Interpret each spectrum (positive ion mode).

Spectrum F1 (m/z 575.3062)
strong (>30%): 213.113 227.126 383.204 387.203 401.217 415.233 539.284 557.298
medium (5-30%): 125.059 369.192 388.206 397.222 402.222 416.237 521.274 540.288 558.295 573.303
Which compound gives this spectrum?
Best ion formula, uncertain: C28H47O12+. Retention time: 283 s.
Peaks: 539.284 C28H43O10+ (2 H2O lost); 521.274 C28H41O9+ (3 H2O lost); 415.233 C21H35O8+ (C7H12O4 lost); 401.217 C20H33O8+ (C8H14O4 lost); 397.222 C21H33O7+ (C7H14O5 lost); 383.204 C20H31O7+ (C8H16O5 lost); 369.192 C19H29O7+; 227.126 C12H19O4+; 125.059 C7H9O2+

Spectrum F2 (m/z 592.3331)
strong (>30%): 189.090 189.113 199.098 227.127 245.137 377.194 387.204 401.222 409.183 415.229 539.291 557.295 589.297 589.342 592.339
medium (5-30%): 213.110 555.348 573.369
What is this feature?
Best ion formula, uncertain: C28H50NO12+. A better scan would help confirm this. Retention time: 283 s.

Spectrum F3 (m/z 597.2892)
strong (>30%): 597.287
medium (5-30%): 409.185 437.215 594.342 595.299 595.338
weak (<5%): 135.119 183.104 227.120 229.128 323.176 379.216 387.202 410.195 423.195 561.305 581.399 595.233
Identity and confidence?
Best ion formula, uncertain: C28H46NaO12+. A better scan would help confirm this. Retention time: 284 s.

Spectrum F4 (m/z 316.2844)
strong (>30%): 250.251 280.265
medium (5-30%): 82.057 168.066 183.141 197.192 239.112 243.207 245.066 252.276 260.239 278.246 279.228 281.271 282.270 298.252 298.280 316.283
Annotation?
Best ion formula, uncertain: C18H38NO3+. Retention time: 287 s.

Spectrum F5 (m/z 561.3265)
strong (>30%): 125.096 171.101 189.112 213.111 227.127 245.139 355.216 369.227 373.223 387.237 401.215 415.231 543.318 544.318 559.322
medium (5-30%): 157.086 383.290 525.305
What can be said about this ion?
Best ion formula, uncertain: C28H49O11+. Retention time: 287 s.

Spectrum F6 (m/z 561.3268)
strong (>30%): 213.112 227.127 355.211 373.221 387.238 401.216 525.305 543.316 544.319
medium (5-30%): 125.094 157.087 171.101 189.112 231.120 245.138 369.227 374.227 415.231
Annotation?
Best ion formula, uncertain: C28H49O11+. Retention time: 287 s.
Peaks: 543.316 C28H47O10+ (H2O lost); 525.305 C28H45O9+ (2 H2O lost); 415.231 C21H35O8+ (C7H14O3 lost); 401.216 C20H33O8+ (C8H16O3 lost); 387.238 C20H35O7+ (C8H14O4 lost); 373.221 C19H33O7+ (C9H16O4 lost); 369.227 C20H33O6+ (C8H16O5 lost); 355.211 C19H31O6+; 245.138 C12H21O5+; 227.127 C12H19O4+; 213.112 C11H17O4+; 189.112 C9H17O4+; 171.101 C9H15O3+

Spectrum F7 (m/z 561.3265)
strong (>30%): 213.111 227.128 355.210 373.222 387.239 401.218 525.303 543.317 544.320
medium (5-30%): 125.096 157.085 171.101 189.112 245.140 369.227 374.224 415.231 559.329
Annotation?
Best ion formula, uncertain: C28H49O11+. Retention time: 288 s.
Peaks: 543.317 C28H47O10+ (H2O lost); 525.303 C28H45O9+ (2 H2O lost); 415.231 C21H35O8+ (C7H14O3 lost); 401.218 C20H33O8+ (C8H16O3 lost); 373.222 C19H33O7+ (C9H16O4 lost); 369.227 C20H33O6+ (C8H16O5 lost); 355.210 C19H31O6+; 227.128 C12H19O4+; 213.111 C11H17O4+; 189.112 C9H17O4+; 171.101 C9H15O3+; 157.085 C8H13O3+; 125.096 C8H13O+

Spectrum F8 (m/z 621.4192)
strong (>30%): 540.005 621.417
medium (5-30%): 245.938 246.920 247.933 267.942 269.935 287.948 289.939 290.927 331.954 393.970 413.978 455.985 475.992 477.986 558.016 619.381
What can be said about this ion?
Ion formula C30H62NaO11+; adduct and structure open. Another ion of the same compound would help confirm this. Much of the strong signal is not assigned to this ion. Retention time: 288 s.

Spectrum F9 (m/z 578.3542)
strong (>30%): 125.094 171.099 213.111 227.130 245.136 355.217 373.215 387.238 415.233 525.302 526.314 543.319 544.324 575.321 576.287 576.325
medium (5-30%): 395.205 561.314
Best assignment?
Ion formula C28H52NO11+; adduct and structure open. A better scan would help confirm this. Retention time: 288 s.

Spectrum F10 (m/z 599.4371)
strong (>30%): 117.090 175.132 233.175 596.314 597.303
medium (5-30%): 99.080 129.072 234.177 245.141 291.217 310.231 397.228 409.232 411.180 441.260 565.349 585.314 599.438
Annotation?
Ion formula C30H63O11+; adduct and structure open. Retention time: 289 s.

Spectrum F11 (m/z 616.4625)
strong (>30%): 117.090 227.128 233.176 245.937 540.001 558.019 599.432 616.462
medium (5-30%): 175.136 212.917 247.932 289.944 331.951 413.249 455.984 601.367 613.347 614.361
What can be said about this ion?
Ion formula C30H66NO11+; adduct and structure open. A better scan would help confirm this. Much of the strong signal is not assigned to this ion. Retention time: 289 s.

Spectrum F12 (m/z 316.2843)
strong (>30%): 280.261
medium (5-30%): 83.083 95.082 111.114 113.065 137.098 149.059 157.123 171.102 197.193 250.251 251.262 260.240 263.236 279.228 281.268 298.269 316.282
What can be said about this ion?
Best ion formula, uncertain: C18H38NO3+. Retention time: 289 s.

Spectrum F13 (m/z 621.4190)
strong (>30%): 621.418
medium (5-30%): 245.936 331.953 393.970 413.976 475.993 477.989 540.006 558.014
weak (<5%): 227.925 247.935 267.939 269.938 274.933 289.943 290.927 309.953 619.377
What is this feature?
Ion formula C30H62NaO11+; adduct and structure open. Another ion of the same compound would help confirm this. Retention time: 290 s.

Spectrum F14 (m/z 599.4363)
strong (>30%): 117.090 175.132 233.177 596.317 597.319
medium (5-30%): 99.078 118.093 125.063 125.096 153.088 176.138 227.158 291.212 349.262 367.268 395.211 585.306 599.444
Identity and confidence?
Ion formula C30H63O11+; adduct and structure open. A better scan would help confirm this. Retention time: 290 s.

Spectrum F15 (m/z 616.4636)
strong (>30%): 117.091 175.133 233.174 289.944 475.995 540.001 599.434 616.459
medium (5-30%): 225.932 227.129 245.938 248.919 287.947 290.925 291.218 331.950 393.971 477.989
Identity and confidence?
Ion formula C30H66NO11+; adduct and structure open. A better scan would help confirm this. Much of the strong signal is not assigned to this ion. Retention time: 290 s.

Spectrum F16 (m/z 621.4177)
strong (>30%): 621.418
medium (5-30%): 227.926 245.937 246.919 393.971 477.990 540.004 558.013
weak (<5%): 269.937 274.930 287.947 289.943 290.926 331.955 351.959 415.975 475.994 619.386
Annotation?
Ion formula C30H62NaO11+; adduct and structure open. Another ion of the same compound would help confirm this. Retention time: 291 s.

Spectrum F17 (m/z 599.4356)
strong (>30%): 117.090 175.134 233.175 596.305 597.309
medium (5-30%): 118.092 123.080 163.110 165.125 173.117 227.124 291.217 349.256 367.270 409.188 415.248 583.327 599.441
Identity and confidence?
[M+H]+ of C30H62O11; a weak lead is PPG (10), CC(O)COC(C)COC(C)COC(C)COC(C)COC(C)COC(C)COC(C)COC(C)COC(C)CO or something close to it. A better scan would help confirm this. Estimated probability 0.69. Retention time: 291 s.
Peaks: 599.441 C30H63O11+ precursor; 367.270 C18H39O7+; 233.175 C12H25O4+; 173.117 C9H17O3+; 123.080 C8H11O+; 117.090 C6H13O2+
Candidates for C30H62O11 [M+H]+, with the chance of each: PPG (10), CC(O)COC(C)COC(C)COC(C)COC(C)COC(C)COC(C)COC(C)COC(C)COC(C)CO: 46%; CC(O)COC(C)COC(C)COC(C)COC(C)COCC(C)OCC(C)OCC(C)OCC(C)OCC(C)O: 18%; other: 36%

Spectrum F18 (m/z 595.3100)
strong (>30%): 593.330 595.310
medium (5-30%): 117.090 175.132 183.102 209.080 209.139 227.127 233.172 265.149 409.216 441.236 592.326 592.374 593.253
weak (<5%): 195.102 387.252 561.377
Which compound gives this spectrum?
Best ion formula, uncertain: C29H48NaO11+. Another ion of the same compound would help confirm this. Retention time: 291 s.

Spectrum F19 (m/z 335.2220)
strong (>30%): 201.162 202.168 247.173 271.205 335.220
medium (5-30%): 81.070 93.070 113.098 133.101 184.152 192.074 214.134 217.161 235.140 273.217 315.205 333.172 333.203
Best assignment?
Best ion formula, uncertain: C20H31O4+. Retention time: 292 s.

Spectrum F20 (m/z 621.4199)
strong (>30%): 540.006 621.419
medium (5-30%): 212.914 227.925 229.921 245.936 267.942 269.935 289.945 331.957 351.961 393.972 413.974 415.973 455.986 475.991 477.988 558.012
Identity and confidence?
Best ion formula, uncertain: C30H62NaO11+. Another ion of the same compound would help confirm this. Much of the strong signal is not assigned to this ion. Retention time: 292 s.

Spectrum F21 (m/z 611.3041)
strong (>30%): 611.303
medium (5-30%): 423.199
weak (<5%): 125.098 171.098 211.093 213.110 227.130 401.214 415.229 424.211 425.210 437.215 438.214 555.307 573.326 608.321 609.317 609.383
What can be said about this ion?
Best ion formula, uncertain: C29H48NaO12+. Retention time: 293 s.
Peaks: 611.303 C29H48NaO12+ precursor; 415.229 C19H36NaO8+ (C10H12O4 lost); 401.214 C18H34NaO8+; 211.093 C9H16NaO4+; 171.098 C7H16NaO3+

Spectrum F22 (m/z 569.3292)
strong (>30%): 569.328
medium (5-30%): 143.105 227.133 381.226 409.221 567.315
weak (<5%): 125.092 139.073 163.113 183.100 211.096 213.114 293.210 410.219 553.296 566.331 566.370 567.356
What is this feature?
Best ion formula, uncertain: C30H49O10+. A better scan would help confirm this. Retention time: 293 s.

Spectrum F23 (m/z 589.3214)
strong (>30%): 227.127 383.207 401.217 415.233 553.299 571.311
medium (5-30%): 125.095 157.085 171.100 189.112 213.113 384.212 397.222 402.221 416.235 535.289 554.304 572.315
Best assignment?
Best ion formula, uncertain: C29H49O12+. Retention time: 293 s.
Peaks: 571.311 C29H47O11+ (H2O lost); 553.299 C29H45O10+ (2 H2O lost); 535.289 C29H43O9+ (3 H2O lost); 415.233 C21H35O8+ (C8H14O4 lost); 401.217 C20H33O8+ (C9H16O4 lost); 397.222 C21H33O7+ (C8H16O5 lost); 383.207 C20H31O7+; 227.127 C12H19O4+; 189.112 C9H17O4+; 171.100 C9H15O3+; 157.085 C8H13O3+; 125.095 C8H13O+

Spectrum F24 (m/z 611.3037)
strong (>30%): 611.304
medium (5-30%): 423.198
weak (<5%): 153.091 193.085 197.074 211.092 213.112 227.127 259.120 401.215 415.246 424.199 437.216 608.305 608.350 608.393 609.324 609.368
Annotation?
Best ion formula, uncertain: C29H48NaO12+. Retention time: 294 s.
Peaks: 611.304 C29H48NaO12+ precursor; 437.216 C23H33O8+ (C6H15NaO4 lost); 423.198 C20H32NaO8+ (C9H16O4 lost); 415.246 C23H36NaO5+ (C6H12O7 lost); 227.127 C12H19O4+; 213.112 C11H17O4+; 193.085 C11H13O3+; 153.091 C9H13O2+

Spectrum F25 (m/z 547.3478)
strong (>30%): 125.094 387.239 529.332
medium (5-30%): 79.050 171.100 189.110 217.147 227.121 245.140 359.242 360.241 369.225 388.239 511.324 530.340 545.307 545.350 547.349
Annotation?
Ion formula C28H51O10+; adduct and structure open. A better scan would help confirm this. Retention time: 294 s.
